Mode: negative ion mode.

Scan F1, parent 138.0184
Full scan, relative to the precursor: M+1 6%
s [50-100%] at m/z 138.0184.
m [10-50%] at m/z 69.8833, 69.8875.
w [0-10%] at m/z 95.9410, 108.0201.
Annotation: Likely inorganic or metal-containing ion. A better scan would help confirm this. Elutes at 2068 s. Energy setting: 21.5.

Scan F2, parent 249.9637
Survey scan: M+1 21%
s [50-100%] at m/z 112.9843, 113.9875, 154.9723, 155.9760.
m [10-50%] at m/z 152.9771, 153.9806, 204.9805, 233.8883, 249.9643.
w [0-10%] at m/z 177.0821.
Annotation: Likely inorganic or metal-containing ion. Elutes at 2068 s. Energy setting: 21.5.

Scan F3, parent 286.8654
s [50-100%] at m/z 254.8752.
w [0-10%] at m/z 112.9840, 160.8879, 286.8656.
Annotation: Likely inorganic or metal-containing ion. A better scan would help confirm this. Elutes at 2068 s. Energy setting: 21.5.

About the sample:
Source: Solanum lycopersicum
Instrument: Thermo Q Exactive Plus Orbitrap
Sample: method: C30 reversed phase, negative mode; extract: isopropanol/chloroform/methanol lipid extraction; treatment: control (no waterlogging); strain: Moneymaker; material: roots; chromatography: Reversed phase; Thermo Accucore C30 (150 x 2.1mm,2.6um)
Title: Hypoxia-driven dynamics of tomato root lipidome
